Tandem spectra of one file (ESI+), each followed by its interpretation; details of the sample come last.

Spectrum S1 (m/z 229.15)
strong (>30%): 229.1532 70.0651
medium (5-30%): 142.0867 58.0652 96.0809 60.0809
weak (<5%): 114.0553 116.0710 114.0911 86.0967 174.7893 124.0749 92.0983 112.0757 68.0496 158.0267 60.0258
Low-mass fragments fit 96.0809 C6H10N+, 70.0651 C4H8N+, 60.0809 C3H10N+, 58.0652 C3H8N+. tR 7.9 min.

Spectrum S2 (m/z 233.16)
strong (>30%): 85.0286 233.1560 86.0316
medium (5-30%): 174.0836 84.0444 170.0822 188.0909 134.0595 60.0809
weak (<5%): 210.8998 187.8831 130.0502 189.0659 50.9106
Low-mass fragments fit 84.0444 C4H6NO+, 60.0809 C3H10N+. tR 8.0 min.

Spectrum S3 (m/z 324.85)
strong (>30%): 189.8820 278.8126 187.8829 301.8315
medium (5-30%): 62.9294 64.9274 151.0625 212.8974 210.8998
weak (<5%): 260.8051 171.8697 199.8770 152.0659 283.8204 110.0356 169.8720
Reads as inorganic or metal-containing ion. tR 8.0 min.

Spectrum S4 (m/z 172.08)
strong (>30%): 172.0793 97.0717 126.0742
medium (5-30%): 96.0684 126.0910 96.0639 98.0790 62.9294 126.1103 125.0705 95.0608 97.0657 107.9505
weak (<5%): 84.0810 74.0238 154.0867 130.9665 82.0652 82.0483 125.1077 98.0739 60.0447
Ion formula probably C7H11N2O3+. The selected precursor is its M+1 isotope peak. tR 8.0 min.

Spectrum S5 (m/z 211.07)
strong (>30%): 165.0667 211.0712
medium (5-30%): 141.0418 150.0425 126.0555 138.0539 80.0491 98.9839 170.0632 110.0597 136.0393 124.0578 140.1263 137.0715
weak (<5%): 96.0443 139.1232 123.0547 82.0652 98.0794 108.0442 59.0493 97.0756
Low-mass fragments fit 110.0597 C6H8NO+, 80.0491 C5H6N+. tR 7.9 min.

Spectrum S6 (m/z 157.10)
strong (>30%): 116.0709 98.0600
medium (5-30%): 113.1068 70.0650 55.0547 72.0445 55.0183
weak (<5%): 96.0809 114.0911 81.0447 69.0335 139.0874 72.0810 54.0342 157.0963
Unassigned. tR 8.0 min.

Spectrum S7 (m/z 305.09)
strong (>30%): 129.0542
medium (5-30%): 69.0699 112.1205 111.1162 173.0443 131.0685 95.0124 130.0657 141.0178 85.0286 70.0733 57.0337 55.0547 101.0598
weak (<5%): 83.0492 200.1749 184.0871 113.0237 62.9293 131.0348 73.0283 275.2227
Low-mass fragments fit 173.0443 C7H9O5+, 129.0542 C6H9O3+, 101.0598 C5H9O2+, 95.0124 C5H3O2+, 85.0286 C4H5O2+, 69.0699 C5H9+, 57.0337 C3H5O+, 55.0547 C4H7+. tR 8.0 min.

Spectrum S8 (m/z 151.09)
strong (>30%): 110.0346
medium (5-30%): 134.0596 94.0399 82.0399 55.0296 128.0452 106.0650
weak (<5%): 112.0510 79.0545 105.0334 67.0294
No confident match or formula. tR 8.0 min.

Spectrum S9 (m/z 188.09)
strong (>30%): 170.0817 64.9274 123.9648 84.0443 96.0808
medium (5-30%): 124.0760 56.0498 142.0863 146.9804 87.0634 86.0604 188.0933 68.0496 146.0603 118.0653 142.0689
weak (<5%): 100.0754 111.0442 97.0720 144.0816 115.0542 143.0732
Low-mass fragments fit 142.0863 C7H12NO2+, 96.0808 C6H10N+, 84.0443 C4H6NO+, 68.0496 C4H6N+. tR 8.0 min.

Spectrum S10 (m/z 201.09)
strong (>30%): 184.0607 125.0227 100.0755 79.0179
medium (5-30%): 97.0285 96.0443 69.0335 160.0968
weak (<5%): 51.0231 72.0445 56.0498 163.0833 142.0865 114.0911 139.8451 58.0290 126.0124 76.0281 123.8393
Low-mass fragments fit 97.0285 C5H5O2+, 79.0179 C5H3O+, 69.0335 C4H5O+. tR 7.9 min.

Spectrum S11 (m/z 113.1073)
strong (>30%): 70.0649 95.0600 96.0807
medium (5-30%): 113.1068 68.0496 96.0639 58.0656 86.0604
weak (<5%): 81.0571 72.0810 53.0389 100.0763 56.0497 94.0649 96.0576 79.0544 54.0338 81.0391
Low-mass fragments fit 96.0807 C6H10N+, 70.0649 C4H8N+, 68.0496 C4H6N+, 58.0656 C3H8N+. tR 7.9 min.

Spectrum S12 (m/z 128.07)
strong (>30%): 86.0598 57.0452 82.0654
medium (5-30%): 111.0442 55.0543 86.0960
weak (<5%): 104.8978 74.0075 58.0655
Low-mass fragments fit 111.0442 C6H7O2+, 86.0598 C4H8NO+, 82.0654 C5H8N+, 55.0543 C4H7+. tR 7.9 min.

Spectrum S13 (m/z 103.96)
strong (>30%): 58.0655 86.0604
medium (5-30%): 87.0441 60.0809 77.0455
Not annotated. tR 8.0 min.

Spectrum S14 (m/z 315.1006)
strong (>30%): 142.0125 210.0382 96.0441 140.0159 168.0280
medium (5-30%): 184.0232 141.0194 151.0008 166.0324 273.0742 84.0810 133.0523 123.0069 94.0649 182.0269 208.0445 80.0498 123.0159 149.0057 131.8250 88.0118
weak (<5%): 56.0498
Low-mass fragments fit 96.0441 C5H6NO+, 94.0649 C6H8N+, 84.0810 C5H10N+, 80.0498 C5H6N+. tR 8.1 min.

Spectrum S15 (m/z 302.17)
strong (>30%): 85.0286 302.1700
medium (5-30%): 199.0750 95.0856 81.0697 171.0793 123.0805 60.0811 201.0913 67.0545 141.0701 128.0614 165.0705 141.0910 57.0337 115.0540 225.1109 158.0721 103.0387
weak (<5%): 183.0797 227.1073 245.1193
Reads as calcium adduct ion (CaC13H30N2OS+). tR 8.0 min.

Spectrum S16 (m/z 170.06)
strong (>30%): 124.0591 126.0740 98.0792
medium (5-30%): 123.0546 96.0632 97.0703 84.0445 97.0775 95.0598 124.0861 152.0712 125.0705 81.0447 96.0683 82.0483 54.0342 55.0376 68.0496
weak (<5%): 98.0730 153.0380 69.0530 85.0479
Unassigned. tR 8.0 min.

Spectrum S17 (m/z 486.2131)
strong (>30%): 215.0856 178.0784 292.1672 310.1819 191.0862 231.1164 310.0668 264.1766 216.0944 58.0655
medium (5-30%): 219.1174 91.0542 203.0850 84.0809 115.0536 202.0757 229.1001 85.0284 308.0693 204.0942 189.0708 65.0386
Low-mass fragments fit 91.0542 C7H7+, 85.0284 C4H5O2+, 84.0809 C5H10N+, 65.0386 C5H5+, 58.0655 C3H8N+. tR 8.0 min.

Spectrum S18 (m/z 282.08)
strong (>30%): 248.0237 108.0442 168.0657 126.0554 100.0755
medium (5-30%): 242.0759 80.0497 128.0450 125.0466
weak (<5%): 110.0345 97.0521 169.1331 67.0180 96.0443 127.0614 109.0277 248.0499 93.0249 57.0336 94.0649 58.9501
Low-mass fragments fit 168.0657 C8H10NO3+, 126.0554 C6H8NO2+, 108.0442 C6H6NO+, 100.0755 C5H10NO+, 80.0497 C5H6N+. tR 8.0 min.

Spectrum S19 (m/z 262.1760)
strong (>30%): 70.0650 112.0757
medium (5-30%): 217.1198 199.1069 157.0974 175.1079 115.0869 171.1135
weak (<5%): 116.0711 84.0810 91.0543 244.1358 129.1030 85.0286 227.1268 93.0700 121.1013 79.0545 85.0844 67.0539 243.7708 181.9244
Low-mass fragments fit 157.0974 C7H13N2O2+, 115.0869 C5H11N2O+, 112.0757 C6H10NO+, 70.0650 C4H8N+. tR 7.9 min.

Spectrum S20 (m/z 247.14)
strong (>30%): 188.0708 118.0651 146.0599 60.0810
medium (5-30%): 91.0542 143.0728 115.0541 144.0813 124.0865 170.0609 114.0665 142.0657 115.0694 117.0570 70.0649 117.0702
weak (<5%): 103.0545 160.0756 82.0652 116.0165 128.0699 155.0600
Low-mass fragments fit 124.0865 C6H10N3+, 114.0665 C4H8N3O+, 91.0542 C7H7+, 70.0649 C4H8N+, 60.0810 C3H10N+. tR 7.9 min.

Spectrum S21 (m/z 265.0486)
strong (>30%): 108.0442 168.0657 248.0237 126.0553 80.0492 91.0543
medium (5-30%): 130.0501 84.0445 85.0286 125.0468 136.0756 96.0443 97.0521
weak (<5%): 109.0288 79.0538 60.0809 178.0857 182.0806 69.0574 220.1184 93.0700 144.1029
Low-mass fragments fit 168.0657 C8H10NO3+, 136.0756 C8H10NO+, 130.0501 C5H8NO3+, 126.0553 C6H8NO2+, 108.0442 C6H6NO+, 96.0443 C5H6NO+, 91.0543 C7H7+, 85.0286 C4H5O2+, 84.0445 C4H6NO+, 80.0492 C5H6N+. tR 8.0 min.

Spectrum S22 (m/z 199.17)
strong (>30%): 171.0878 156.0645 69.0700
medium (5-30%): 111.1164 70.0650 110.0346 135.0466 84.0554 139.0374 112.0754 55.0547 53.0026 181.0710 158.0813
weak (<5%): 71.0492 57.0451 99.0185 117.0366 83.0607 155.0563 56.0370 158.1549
Low-mass fragments fit 111.1164 C8H15+, 69.0700 C5H9+. tR 8.0 min.

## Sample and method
Organism or sample type: Homo sapiens
Mass spectrometer: Q Exactive
Clinical group: resistant hypertension patients
Method: pHILIC, Q Exactive, positive mode MS/MS
Extract: chloroform/methanol/water (1:3:1)
Material: urine
Smoking: NonSmoker
Dataset: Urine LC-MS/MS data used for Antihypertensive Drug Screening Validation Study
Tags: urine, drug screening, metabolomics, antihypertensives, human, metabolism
